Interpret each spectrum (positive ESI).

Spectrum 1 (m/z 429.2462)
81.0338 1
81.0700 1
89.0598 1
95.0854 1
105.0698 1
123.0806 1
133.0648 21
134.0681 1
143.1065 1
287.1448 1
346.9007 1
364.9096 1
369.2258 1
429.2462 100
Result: Ion formula probably C20H38NaO8+. The call may need more than this one scan. tR 287 s.
Ranked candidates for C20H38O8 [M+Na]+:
- CCCCCCCCCC(=O)OCCOCCOCCOCCOCC(=O)O (38%)
- none of these (62%)
Fragment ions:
- m/z 89.0598 C4H9O2+
- m/z 133.0648 C9H9O+
- m/z 429.2462 precursor

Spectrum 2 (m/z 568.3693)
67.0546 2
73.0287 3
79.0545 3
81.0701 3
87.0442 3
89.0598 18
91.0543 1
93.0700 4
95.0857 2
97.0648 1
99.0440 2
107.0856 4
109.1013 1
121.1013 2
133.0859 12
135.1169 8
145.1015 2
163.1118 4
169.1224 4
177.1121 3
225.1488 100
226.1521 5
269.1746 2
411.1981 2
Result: Likely formula C27H50O11 ([M+NH4]+, ion C27H54NO11+). tR 283 s.
Fragment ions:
- m/z 89.0598 C4H9O2+
- m/z 93.0700 C7H9+
- m/z 135.1169 C10H15+
- m/z 169.1224 C10H17O2+
- m/z 225.1488 C13H21O3+

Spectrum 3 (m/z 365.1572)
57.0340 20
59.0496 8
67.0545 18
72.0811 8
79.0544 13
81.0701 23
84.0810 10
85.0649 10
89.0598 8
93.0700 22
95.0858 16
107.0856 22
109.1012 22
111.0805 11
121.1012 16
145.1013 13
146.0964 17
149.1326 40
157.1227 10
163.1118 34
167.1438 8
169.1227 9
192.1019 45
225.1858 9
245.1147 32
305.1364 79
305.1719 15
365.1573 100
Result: Mass differences fit C2H4O2 to 305.1364. By mass alone: 169.1227 C10H17O2+, 167.1438 C11H19O+, 163.1118 C11H15O+, 157.1227 C9H17O2+, 149.1326 C11H17+, 146.0964 C10H12N+, 145.1013 C11H13+, 121.1012 C9H13+, 111.0805 C7H11O+, 109.1012 C8H13+, 107.0856 C8H11+, 95.0858 C7H11+, 93.0700 C7H9+, 89.0598 C4H9O2+, 85.0649 C5H9O+, 84.0810 C5H10N+, 81.0701 C6H9+, 79.0544 C6H7+, 72.0811 C4H10N+, 67.0545 C5H7+, 59.0496 C3H7O+, 57.0340 C3H5O+. No confident formula. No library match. tR 285 s.

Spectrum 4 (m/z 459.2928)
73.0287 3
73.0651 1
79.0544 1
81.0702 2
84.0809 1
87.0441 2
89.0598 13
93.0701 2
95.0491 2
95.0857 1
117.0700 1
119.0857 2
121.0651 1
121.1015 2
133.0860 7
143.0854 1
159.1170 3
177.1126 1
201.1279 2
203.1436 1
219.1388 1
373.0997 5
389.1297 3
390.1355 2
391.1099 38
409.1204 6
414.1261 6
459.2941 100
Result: By mass alone: 159.1170 C12H15+, 95.0491 C6H7O+, 93.0701 C7H9+, 89.0598 C4H9O2+, 87.0441 C4H7O2+, 81.0702 C6H9+, 73.0287 C3H5O2+. Possible markers: 89.0598 (polyethylene glycol unit). No confident formula. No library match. tR 291 s.

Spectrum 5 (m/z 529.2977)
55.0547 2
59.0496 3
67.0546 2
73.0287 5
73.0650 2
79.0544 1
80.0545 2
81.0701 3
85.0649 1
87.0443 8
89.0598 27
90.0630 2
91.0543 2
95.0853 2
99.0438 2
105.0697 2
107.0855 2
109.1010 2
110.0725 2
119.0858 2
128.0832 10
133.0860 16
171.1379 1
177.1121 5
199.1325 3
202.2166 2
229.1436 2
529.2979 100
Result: By mass alone: 119.0858 C9H11+, 109.1010 C8H13+, 107.0855 C8H11+, 105.0697 C8H9+, 95.0853 C7H11+, 91.0543 C7H7+, 89.0598 C4H9O2+, 87.0443 C4H7O2+, 81.0701 C6H9+, 73.0650 C4H9O+, 73.0287 C3H5O2+, 67.0546 C5H7+, 59.0496 C3H7O+, 55.0547 C4H7+. Possible markers: 89.0598 (polyethylene glycol unit). Formula candidates: C27H45O10+ (score 0.21, explains 97%). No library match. tR 280 s.

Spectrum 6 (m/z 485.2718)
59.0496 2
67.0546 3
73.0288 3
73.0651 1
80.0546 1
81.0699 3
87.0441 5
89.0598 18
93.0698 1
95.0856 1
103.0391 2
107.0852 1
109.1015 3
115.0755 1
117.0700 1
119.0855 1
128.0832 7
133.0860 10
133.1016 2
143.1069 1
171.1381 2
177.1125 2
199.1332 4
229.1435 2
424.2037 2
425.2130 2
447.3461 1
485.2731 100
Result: By mass alone: 171.1381 C10H19O2+, 143.1069 C8H15O2+, 119.0855 C9H11+, 109.1015 C8H13+, 107.0852 C8H11+, 103.0391 C4H7O3+, 95.0856 C7H11+, 93.0698 C7H9+, 89.0598 C4H9O2+, 87.0441 C4H7O2+, 81.0699 C6H9+, 73.0651 C4H9O+, 73.0288 C3H5O2+, 67.0546 C5H7+, 59.0496 C3H7O+. Possible markers: 89.0598 (polyethylene glycol unit). Formula candidates: C25H41O9+ (score 0.09, explains 89%). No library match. tR 278 s.

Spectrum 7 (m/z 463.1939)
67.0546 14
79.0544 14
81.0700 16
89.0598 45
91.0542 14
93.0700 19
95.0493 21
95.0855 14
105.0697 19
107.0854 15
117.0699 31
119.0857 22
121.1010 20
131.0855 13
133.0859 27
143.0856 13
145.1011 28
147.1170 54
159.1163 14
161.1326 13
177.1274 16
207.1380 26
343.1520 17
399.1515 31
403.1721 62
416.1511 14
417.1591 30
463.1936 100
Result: Mass differences fit C2H4O2 to 403.1721. By mass alone: 161.1326 C12H17+, 159.1163 C12H15+, 147.1170 C11H15+, 145.1011 C11H13+, 143.0856 C11H11+, 131.0855 C10H11+, 121.1010 C9H13+, 119.0857 C9H11+, 117.0699 C9H9+, 107.0854 C8H11+, 105.0697 C8H9+, 95.0855 C7H11+, 95.0493 C6H7O+, 93.0700 C7H9+, 91.0542 C7H7+, 89.0598 C4H9O2+, 81.0700 C6H9+, 79.0544 C6H7+, 67.0546 C5H7+. Possible markers: 91.0542 (benzyl or tropylium), 89.0598 (polyethylene glycol unit). No confident formula. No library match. tR 291 s.

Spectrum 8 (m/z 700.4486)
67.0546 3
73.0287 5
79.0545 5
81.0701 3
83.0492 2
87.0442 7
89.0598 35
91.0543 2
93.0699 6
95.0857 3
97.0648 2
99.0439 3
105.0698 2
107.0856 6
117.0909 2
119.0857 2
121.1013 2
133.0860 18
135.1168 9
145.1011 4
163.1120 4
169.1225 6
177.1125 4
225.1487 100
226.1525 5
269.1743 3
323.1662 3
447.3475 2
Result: Formula candidates: C33H66NO14+ (score 0.68, explains 96%). Top candidate: [M+NH4]+ of C33H62O14. If C33H66NO14+: assigned ions: 225.1487 C13H21O3+, 177.1125 C8H17O4+, 169.1225 C10H17O2+, 163.1120 C11H15O+, 135.1168 C10H15+, 107.0856 C8H11+, 93.0699 C7H9+, 89.0598 C4H9O2+, 87.0442 C4H7O2+, 79.0545 C6H7+, 73.0287 C3H5O2+. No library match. tR 288 s.

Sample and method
Sample origin: Homo sapiens
Mass spectrometer: Q Exactive
Study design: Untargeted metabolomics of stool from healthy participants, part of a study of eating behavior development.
Sample metadata: extract: ethanol-water (9:1); method: C18 RP-UHPLC, Q Exactive, positive mode; material: stool; clinical group: healthy
Data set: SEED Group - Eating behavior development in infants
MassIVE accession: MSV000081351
